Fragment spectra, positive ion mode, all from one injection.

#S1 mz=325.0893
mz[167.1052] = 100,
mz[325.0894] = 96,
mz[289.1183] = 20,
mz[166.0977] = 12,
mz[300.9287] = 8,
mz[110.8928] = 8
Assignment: The ion is C13H18NaO8+. This ion alone may not settle the call. RT = 32 s

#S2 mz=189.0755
mz[99.0440] = 100 "C5H7O2+",
mz[189.0757] = 24 "C8H13O5+ (precursor)",
mz[145.0495] = 20 "C6H9O4+",
mz[101.0234] = 4 "C4H5O3+",
mz[87.0440] = 1
Assignment: Tentative composition C8H13O5+. Confidence 0.76. RT = 33 s.
Ranked candidates: 0.30 1,4,7-trioxacycloundecane-8,11-dione, O=C1CCC(=O)OCCOCCO1 as [M+H]+; 0.09 bis(2-hydroxyethyl) butanedioate, O=C(CCC(=O)OCCO)OCCO as [M+H-H2O]+; 0.61 something else

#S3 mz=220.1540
mz[130.1226] = 100 "C7H16NO+",
mz[174.1488] = 30 "C9H20NO2+",
mz[90.0549] = 18 "C3H8NO2+",
mz[220.1544] = 17 "C10H22NO4+ (precursor)",
mz[202.1066] = 8,
mz[202.1229] = 5,
mz[95.0604] = 4,
mz[184.0968] = 4,
mz[124.0756] = 4,
mz[116.0342] = 3,
mz[176.1183] = 2,
mz[160.1122] = 2,
mz[160.0753] = 2,
mz[85.0649] = 2,
mz[142.0856] = 2,
mz[103.0753] = 2,
mz[98.0237] = 2,
mz[174.0768] = 2,
mz[86.0964] = 2,
mz[94.0654] = 2,
mz[174.0549] = 1,
mz[174.0905] = 1
Assignment: C10H22NO4+; most likely C10H21NO4 as [M+H]+. No structure assigned. Confidence 0.84. RT = 33 s.
Ranked candidates for C10H21NO4 [M+H]+: 0.13 CC(C)CC(C(=O)O)N(CCO)CCO (in silico); 0.04 CCC(C)C(C(=O)O)N(CCO)CCO (in silico); 0.83 something else

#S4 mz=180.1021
mz[180.1018] = 100 "C10H14NO2+ (precursor)",
mz[162.0912] = 23 "C10H12NO+",
mz[136.0617] = 10,
mz[122.0600] = 5 "C7H8NO+",
mz[134.0963] = 5 "C9H12N+",
mz[137.0834] = 2 "C8H11NO+•",
mz[136.0754] = 2 "C8H10NO+",
mz[175.0449] = 1,
mz[149.0659] = 1,
mz[108.0442] = 1 "C6H6NO+",
mz[91.0541] = 1 "C7H7+",
mz[131.0552] = 1,
mz[110.0599] = 1 "C6H8NO+",
mz[162.0546] = 1,
mz[120.0808] = 1,
mz[152.0703] = 1,
mz[94.0651] = 1,
mz[148.0477] = 1,
mz[85.0286] = 1,
mz[134.0597] = 1,
mz[140.0705] = 1,
mz[165.0777] = 1
Assignment: C10H14NO2+; most likely C10H13NO2 as [M+H]+. No structure assigned. Confidence 0.76. RT = 30 s.
Ranked candidates for C10H13NO2 [M+H]+: 0.06 Maltoxazine, O=C1CCC2=C1N1CCCC1OC2; 0.04 CC(O)=C1CC(=O)C2=C1CCCN2; 0.90 something else

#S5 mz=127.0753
mz[110.0237] = 100,
mz[81.0700] = 71 "C6H9+",
mz[127.0748] = 69 "C7H11O2+ (precursor)",
mz[85.0649] = 54 "C5H9O+",
mz[109.0284] = 39,
mz[83.0493] = 34 "C5H7O+",
mz[85.0286] = 30 "C4H5O2+",
mz[109.0649] = 30 "C7H9O+",
mz[81.0337] = 29 "C5H5O+",
mz[109.0396] = 28,
mz[84.0445] = 27,
mz[99.0441] = 19 "C5H7O2+",
mz[79.0544] = 19 "C6H7+",
mz[99.0805] = 15 "C6H11O+",
mz[84.9599] = 6,
mz[82.0289] = 5,
mz[97.0649] = 5 "C6H9O+",
mz[97.0287] = 5 "C5H5O2+",
mz[98.9845] = 4,
mz[112.0157] = 4,
mz[85.9632] = 3,
mz[103.9561] = 2
Assignment: C7H11O2+; most likely C7H10O2 as [M+H]+. No structure assigned. Confidence 0.79. RT = 30 s.
Ranked candidates for C7H10O2 [M+H]+: 0.44 2-(Ethoxymethyl)furan, CCOCc1ccco1; 0.11 5-methylhex-4-ene-2,3-dione, CC(=O)C(=O)C=C(C)C; 0.03 5-methyl-3-oxohex-4-enal, CC(C)=CC(=O)CC=O; 0.42 something else

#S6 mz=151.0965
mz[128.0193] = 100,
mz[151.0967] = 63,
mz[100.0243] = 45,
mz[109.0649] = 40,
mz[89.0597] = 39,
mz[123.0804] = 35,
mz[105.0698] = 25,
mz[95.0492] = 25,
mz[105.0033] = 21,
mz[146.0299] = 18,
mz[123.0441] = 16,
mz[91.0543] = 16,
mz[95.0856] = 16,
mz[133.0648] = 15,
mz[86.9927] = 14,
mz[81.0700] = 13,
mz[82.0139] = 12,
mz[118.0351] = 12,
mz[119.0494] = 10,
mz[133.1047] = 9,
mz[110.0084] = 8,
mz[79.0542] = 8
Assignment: C6H15O4+; most likely C6H14O4 as [M+H]+. No structure assigned. Some main peaks are unassigned, so the spectrum may be mixed. RT = 25 s

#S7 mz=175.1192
mz[175.1190] = 100 "C6H15N4O2+ (precursor)",
mz[116.0706] = 65 "C5H10NO2+",
mz[130.0974] = 26 "C5H12N3O+",
mz[158.0924] = 24 "C6H12N3O2+",
mz[84.9598] = 14,
mz[165.0070] = 10,
mz[112.0869] = 8 "C5H10N3+",
mz[100.9910] = 8,
mz[119.0015] = 8,
mz[146.9967] = 7,
mz[132.9582] = 5,
mz[157.1087] = 5 "C6H13N4O+",
mz[128.9859] = 4,
mz[102.9702] = 3,
mz[103.0240] = 3,
mz[157.0349] = 3,
mz[98.9753] = 3,
mz[112.0757] = 3,
mz[151.0266] = 3,
mz[147.0509] = 3,
mz[165.0608] = 3,
mz[114.1026] = 2
Assignment: [M+H]+ of C6H14N4O2; a weak lead is Arginine, NC(N)=NCCCC(N)C(=O)O or something close to it. This scan alone may not settle the call. Confidence 0.53. RT = 23 s.
Ranked candidates for C6H14N4O2 [M+H]+: 0.44 Arginine, NC(N)=NCCCC(N)C(=O)O; 0.56 something else

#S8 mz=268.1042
mz[136.0618] = 100 "C5H6N5+",
mz[268.1031] = 30 "C10H14N5O4+ (precursor)",
mz[178.0722] = 17 "C7H8N5O+",
mz[222.0985] = 17 "C9H12N5O2+",
mz[224.0781] = 3,
mz[87.0443] = 3,
mz[250.0912] = 2,
mz[85.0286] = 1
Assignment: Tentatively Adenosine, Nc1ncnc2c1ncn2C1OC(CO)C(O)C1O (C10H13N5O4, [M+H]+). Confidence 0.68. RT = 28 s.
Ranked candidates for C10H13N5O4 [M+H]+: 0.68 Adenosine, Nc1ncnc2c1ncn2C1OC(CO)C(O)C1O; 0.32 something else

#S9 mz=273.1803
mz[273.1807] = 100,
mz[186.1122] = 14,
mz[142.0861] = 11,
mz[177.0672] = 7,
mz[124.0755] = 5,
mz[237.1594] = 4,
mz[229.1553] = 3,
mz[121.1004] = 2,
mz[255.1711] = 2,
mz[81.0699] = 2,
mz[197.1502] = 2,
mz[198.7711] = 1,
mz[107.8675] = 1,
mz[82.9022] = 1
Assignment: Losses from the precursor: 2 H2O to 237.1594. By mass alone: 142.0861 C7H12NO2+, 124.0755 C7H10NO+, 81.0699 C6H9+. RT = 32 s

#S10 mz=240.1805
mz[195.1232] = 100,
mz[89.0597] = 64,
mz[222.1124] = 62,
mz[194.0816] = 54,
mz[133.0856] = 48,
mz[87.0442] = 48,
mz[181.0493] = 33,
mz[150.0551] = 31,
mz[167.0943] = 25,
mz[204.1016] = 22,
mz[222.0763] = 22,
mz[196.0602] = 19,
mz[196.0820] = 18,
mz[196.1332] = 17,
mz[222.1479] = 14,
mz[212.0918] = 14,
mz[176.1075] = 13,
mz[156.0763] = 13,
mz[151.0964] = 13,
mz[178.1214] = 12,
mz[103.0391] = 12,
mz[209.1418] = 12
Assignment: Tentative composition C10H26NO5+. RT = 32 s

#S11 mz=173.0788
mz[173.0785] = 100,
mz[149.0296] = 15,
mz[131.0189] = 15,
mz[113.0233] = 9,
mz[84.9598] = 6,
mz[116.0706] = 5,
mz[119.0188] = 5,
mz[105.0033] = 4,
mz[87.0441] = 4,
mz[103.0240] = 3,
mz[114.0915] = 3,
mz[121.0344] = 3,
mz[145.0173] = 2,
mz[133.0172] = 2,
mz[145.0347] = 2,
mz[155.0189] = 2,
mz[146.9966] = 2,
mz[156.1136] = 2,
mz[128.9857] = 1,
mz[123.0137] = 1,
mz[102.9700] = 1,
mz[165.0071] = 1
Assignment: Tentative composition C6H14NaO4+. This ion alone may not settle the call. RT = 24 s

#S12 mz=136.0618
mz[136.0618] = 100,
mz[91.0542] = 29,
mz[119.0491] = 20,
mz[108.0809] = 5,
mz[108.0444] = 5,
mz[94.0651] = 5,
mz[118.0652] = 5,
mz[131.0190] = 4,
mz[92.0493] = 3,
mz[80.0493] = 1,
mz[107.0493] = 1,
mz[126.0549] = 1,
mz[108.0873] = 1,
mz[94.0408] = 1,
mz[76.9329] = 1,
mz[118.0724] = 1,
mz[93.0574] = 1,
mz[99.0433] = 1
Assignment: The ion is C5H6N5+. RT = 28 s

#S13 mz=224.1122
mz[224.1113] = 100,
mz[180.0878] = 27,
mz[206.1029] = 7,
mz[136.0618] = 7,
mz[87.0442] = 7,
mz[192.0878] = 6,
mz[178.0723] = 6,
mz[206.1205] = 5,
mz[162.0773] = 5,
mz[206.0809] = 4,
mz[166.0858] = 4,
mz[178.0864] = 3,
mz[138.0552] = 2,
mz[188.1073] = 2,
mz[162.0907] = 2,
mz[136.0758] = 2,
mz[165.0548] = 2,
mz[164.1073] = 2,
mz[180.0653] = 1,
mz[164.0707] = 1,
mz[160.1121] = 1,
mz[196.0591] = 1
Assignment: By mass alone: 164.1073 C10H14NO+, 162.0773 C7H8N5+, 160.1121 C11H14N+, 136.0758 C8H10NO+, 87.0442 C4H7O2+. RT = 26 s

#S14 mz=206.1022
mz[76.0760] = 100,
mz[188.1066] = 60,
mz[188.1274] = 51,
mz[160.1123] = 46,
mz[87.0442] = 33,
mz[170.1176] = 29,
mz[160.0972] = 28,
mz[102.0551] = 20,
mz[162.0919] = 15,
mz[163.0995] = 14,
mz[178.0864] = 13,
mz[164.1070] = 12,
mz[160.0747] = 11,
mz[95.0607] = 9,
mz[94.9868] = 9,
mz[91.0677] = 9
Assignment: The ion is C8H16NO5+. This scan alone may not settle the call. RT = 32 s

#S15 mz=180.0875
mz[180.0878] = 100 "C7H10N5O+ (precursor)",
mz[136.0617] = 41 "C5H6N5+",
mz[162.0913] = 9,
mz[134.0963] = 2,
mz[162.0774] = 2 "C7H8N5+",
mz[94.0651] = 2,
mz[122.0599] = 2,
mz[148.0476] = 1,
mz[100.0244] = 1,
mz[87.0441] = 1,
mz[137.0835] = 1,
mz[120.0808] = 1,
mz[108.0806] = 1,
mz[127.0387] = 1,
mz[163.0615] = 1,
mz[152.0706] = 1,
mz[162.0550] = 1,
mz[85.0284] = 1,
mz[119.0351] = 1,
mz[134.0708] = 1
Assignment: Tentative composition C7H10N5O+. Confidence 0.61. RT = 25 s.
Ranked candidates for C7H9N5O [M+H]+: 0.29 2-(6-aminopurin-9-yl)ethanol, Nc1ncnc2c1ncn2CCO; 0.11 2-(6-imino-7H-purin-1-yl)ethanol, N=c1c2[nH]cnc2ncn1CCO; 0.60 something else

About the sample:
Species named by the depositors: Homo sapiens
Instrument: Q Exactive
Run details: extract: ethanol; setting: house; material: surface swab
Dataset: Homechem LCMS data
Tags: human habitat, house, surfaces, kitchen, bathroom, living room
